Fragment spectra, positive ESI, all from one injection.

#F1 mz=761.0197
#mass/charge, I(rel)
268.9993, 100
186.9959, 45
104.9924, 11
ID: Likely salt cluster ion: C18H27O18Na10+. Elutes at 161 s.

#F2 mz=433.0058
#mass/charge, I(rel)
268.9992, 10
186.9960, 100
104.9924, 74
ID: Likely salt cluster ion: C10H15O10Na6+. Elutes at 168 s.

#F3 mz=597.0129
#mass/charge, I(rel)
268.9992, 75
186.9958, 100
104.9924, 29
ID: Likely salt cluster ion: C14H21O14Na8+. Elutes at 168 s.

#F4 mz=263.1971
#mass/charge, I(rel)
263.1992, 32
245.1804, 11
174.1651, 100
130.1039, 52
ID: The ion is C12H27N2O4+. This scan alone may not settle the call. Some main peaks are unassigned, so the spectrum may be mixed. Elutes at 180 s.

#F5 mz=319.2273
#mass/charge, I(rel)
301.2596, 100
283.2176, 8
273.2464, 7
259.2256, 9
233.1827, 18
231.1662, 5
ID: Tentative composition C20H31O3+. Some main peaks are unassigned, so the spectrum may be mixed. Elutes at 193 s.

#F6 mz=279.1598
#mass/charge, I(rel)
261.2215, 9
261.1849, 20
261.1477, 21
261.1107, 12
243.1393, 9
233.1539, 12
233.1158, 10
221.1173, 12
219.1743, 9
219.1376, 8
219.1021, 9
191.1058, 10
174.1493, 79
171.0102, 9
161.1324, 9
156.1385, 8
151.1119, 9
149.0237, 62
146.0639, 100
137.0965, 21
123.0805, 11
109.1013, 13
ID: The ion is C16H23O4+. Elutes at 194 s.

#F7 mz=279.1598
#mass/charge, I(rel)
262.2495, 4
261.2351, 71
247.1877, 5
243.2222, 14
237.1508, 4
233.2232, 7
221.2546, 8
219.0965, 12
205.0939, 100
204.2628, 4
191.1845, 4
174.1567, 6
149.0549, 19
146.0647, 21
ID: Tentative composition C16H23O4+. This scan alone may not settle the call. Some main peaks are unassigned, so the spectrum may be mixed. Elutes at 195 s.

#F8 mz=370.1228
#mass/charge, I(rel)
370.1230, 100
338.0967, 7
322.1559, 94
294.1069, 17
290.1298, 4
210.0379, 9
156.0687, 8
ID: Formula candidates: C19H20N3O3S+, score 0.83. Top candidate: [M+H]+ of C19H19N3O3S. If C19H20N3O3S+: fragments: 338.0967 C18H16N3O2S+, 322.1559 C19H20N3O2+, 294.1069 C17H16N3S+, 290.1298 C18H16N3O+, 210.0379 C13H8NS+. Elutes at 197 s.

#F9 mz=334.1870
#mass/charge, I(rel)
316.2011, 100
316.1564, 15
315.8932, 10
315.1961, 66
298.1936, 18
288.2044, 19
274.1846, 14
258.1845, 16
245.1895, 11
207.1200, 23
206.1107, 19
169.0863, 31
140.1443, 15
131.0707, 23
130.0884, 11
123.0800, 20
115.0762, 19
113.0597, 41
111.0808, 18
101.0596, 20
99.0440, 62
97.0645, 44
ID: Tentative composition C15H28NO7+. The call may need more than this one scan. Elutes at 198 s.

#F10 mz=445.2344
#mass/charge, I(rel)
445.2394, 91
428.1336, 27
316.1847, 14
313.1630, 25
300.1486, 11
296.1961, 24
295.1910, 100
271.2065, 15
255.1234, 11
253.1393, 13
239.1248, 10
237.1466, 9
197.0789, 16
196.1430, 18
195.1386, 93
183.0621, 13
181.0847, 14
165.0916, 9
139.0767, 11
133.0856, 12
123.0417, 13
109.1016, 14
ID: By mass alone: 165.0916 C10H13O2+, 109.1016 C8H13+. Elutes at 200 s.

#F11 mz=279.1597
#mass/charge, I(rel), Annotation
279.1559, 100, 
261.1895, 16, 
261.1472, 13, 
261.1058, 8, 
243.1384, 8, C16H19O2+ (2 H2O lost)
233.1543, 8, C15H21O2+ (CH2O2 lost)
221.1161, 7, 
219.1743, 9, 
219.1391, 10, C14H19O2+ (C2H4O2 lost)
201.0455, 7, 
191.1068, 10, C12H15O2+ (C4H8O2 lost)
161.1333, 7, C12H17+
151.1121, 7, C10H15O+
149.0238, 49, C8H5O3+
137.0964, 10, C9H13O+
123.1169, 7, C9H15+
123.0804, 10, C8H11O+
121.1013, 8, C9H13+
109.1013, 9, C8H13+
109.0651, 7, C7H9O+
107.0858, 7, C8H11+
95.0854, 8, C7H11+
ID: Ion C16H23O4+, likely [M+H]+ of C16H22O4; structure open. Likely class: Benzene and substituted derivatives. Elutes at 204 s.
Ranked candidates for C16H22O4 [M+H]+: 17% Dibutyl phthalate, CCCCOC(=O)c1ccccc1C(=O)OCCCC | 5% Octyl hydrogen phthalate, CCCCCCCCOC(=O)c1ccccc1C(=O)O | 4% Diisobutyl phthalate, CC(C)COC(=O)c1ccccc1C(=O)OCC(C)C | 4% MEHP, CCCCC(CC)COC(=O)c1ccccc1C(=O)O | 70% something else

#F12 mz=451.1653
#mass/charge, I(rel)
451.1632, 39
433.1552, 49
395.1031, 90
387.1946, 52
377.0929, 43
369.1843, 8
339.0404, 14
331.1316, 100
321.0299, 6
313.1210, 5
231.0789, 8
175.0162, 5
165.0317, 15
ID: Formula candidates: C19H33O8P2+, score 0.78; C24H29NaO5P+, score 0.12. Top candidate: [M+H]+ of C19H32O8P2. If C19H33O8P2+: fragments: 433.1552 C19H31O7P2+, 395.1031 C15H25O8P2+, 377.0929 C15H23O7P2+, 369.1843 C19H30O5P+, 339.0404 C11H17O8P2+, 321.0299 C11H15O7P2+, 313.1210 C15H22O5P+, 231.0789 C10H16O4P+, 175.0162 C6H8O4P+, 165.0317 C5H10O4P+. Precursor loses H2O to 433.1552, C4H8 to 395.1031. Elutes at 207 s.

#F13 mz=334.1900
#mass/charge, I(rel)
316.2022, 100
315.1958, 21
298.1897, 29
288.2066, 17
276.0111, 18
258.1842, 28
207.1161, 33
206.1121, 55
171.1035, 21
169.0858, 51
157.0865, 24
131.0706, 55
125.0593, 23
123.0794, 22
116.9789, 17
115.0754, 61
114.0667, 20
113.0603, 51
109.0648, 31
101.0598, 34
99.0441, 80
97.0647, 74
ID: By mass alone: 157.0865 C8H13O3+, 131.0706 C6H11O3+, 115.0754 C6H11O2+, 114.0667 C4H8N3O+, 113.0603 C6H9O2+, 109.0648 C7H9O+, 101.0598 C5H9O2+, 99.0441 C5H7O2+, 97.0647 C6H9O+. Elutes at 210 s.

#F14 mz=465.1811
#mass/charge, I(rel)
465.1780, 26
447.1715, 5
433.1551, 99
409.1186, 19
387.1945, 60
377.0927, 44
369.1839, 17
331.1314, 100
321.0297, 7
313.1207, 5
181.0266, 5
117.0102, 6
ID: Formula candidates: C20H35O8P2+, score 0.76. Top candidate: [M+H]+ of C20H34O8P2. If C20H35O8P2+: peaks explained: 447.1715 C20H33O7P2+, 433.1551 C19H31O7P2+, 409.1186 C16H27O8P2+, 377.0927 C15H23O7P2+, 369.1839 C19H30O5P+, 321.0297 C11H15O7P2+, 313.1207 C15H22O5P+, 181.0266 C5H10O5P+. Precursor loses CH4O to 433.1551, C4H8 to 409.1186. Elutes at 218 s.

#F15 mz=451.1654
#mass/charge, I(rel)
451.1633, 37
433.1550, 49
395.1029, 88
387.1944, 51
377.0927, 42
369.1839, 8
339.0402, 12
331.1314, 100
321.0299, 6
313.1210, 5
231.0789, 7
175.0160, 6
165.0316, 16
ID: Formula candidates: C19H33O8P2+, score 0.75; C24H29NaO5P+, score 0.09. Top candidate: [M+H]+ of C19H32O8P2. If C19H33O8P2+: fragment formulas: 433.1550 C19H31O7P2+, 395.1029 C15H25O8P2+, 377.0927 C15H23O7P2+, 369.1839 C19H30O5P+, 339.0402 C11H17O8P2+, 321.0299 C11H15O7P2+, 313.1210 C15H22O5P+, 231.0789 C10H16O4P+, 175.0160 C6H8O4P+, 165.0316 C5H10O4P+. Precursor loses H2O to 433.1550, C4H8 to 395.1029. Elutes at 221 s.

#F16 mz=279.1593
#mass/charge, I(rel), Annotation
279.1561, 100, 
261.2225, 10, 
261.1856, 25, 
261.1480, 18, 
243.1386, 9, C16H19O2+ (2 H2O lost)
233.1535, 14, C15H21O2+ (CH2O2 lost)
233.1162, 7, 
221.1159, 8, 
219.1748, 8, 
219.1387, 11, C14H19O2+ (C2H4O2 lost)
191.1060, 7, 
177.1268, 8, 
173.1328, 8, C13H17+
149.0238, 83, C8H5O3+
147.1174, 7, C11H15+
139.1116, 7, C9H15O+
137.0963, 17, C9H13O+
123.1172, 9, C9H15+
123.0804, 16, C8H11O+
121.1017, 11, C9H13+
109.1011, 11, C8H13+
107.0853, 8, C8H11+
ID: Ion C16H23O4+, likely [M+H]+ of C16H22O4; structure open. Elutes at 226 s.
Ranked candidates for C16H22O4 [M+H]+: 17% Dibutyl phthalate, CCCCOC(=O)c1ccccc1C(=O)OCCCC | 4% Octyl hydrogen phthalate, CCCCCCCCOC(=O)c1ccccc1C(=O)O | 79% something else

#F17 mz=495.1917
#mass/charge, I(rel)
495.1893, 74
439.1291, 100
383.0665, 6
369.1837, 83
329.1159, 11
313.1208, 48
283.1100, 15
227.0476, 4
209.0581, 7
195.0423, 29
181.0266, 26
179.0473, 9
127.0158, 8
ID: Formula candidates: C21H37O9P2+, score 0.75. Top candidate: [M+H]+ of C21H36O9P2. If C21H37O9P2+: peaks explained: 439.1291 C17H29O9P2+, 383.0665 C13H21O9P2+, 369.1837 C19H30O5P+, 329.1159 C15H22O6P+, 313.1208 C15H22O5P+, 283.1100 C14H20O4P+, 227.0476 C10H12O4P+, 209.0581 C7H14O5P+, 195.0423 C6H12O5P+, 181.0266 C5H10O5P+, 179.0473 C6H12O4P+, 127.0158 C2H8O4P+. Precursor loses C4H8 to 439.1291. Elutes at 232 s.

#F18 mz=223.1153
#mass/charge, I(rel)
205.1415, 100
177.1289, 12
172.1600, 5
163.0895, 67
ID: The ion is C13H19OS+. This scan alone may not settle the call. Some main peaks are unassigned, so the spectrum may be mixed. Elutes at 234 s.

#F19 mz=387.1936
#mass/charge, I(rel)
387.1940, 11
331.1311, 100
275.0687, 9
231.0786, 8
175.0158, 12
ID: Formula candidates: C19H32O6P+, score 0.60; C24H28NaO3+, score 0.10. Top candidate: [M+H]+ of C19H31O6P. If C19H32O6P+: fragment formulas: 331.1311 C15H24O6P+, 275.0687 C11H16O6P+, 231.0786 C10H16O4P+, 175.0158 C6H8O4P+. Precursor loses C4H8 to 331.1311. Elutes at 236 s.

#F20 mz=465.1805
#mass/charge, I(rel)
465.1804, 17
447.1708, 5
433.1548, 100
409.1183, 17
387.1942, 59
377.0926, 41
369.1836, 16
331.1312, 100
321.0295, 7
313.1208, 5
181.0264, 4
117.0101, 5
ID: Formula candidates: C20H35O8P2+, score 0.81. Top candidate: [M+H]+ of C20H34O8P2. If C20H35O8P2+: peaks explained: 447.1708 C20H33O7P2+, 433.1548 C19H31O7P2+, 409.1183 C16H27O8P2+, 377.0926 C15H23O7P2+, 369.1836 C19H30O5P+, 321.0295 C11H15O7P2+, 313.1208 C15H22O5P+, 181.0264 C5H10O5P+. Precursor loses CH4O to 433.1548, C4H8 to 409.1183. Elutes at 237 s.

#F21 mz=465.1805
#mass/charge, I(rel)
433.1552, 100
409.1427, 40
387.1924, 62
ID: Formula candidates: C21H29N4O6S+, score 0.25. Precursor loses CH4O to 433.1552. Elutes at 237 s.

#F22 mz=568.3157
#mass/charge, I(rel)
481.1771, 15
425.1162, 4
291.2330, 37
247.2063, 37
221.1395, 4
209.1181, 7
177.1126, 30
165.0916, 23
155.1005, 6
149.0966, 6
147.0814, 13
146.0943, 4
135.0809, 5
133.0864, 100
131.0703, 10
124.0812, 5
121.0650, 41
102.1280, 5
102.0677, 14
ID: Formula candidates: C26H50NO10S+, score 0.25. By mass alone: 165.0916 C10H13O2+, 149.0966 C10H13O+, 133.0864 C6H13O3+, 131.0703 C6H11O3+, 121.0650 C8H9O+, 102.1280 C6H16N+. Possible markers: 133.0864 (polyethylene glycol unit). Elutes at 240 s.

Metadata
MS platform: LTQ Velos ETD
Preparation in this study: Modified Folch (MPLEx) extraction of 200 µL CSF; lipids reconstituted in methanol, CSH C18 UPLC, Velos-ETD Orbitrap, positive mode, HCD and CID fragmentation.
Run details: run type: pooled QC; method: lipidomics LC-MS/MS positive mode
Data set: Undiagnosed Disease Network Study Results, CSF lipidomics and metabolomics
Keywords: metabolomics, lipidomics, rare disease, undiagnosed diseases, cerebrospinal fluid
Repository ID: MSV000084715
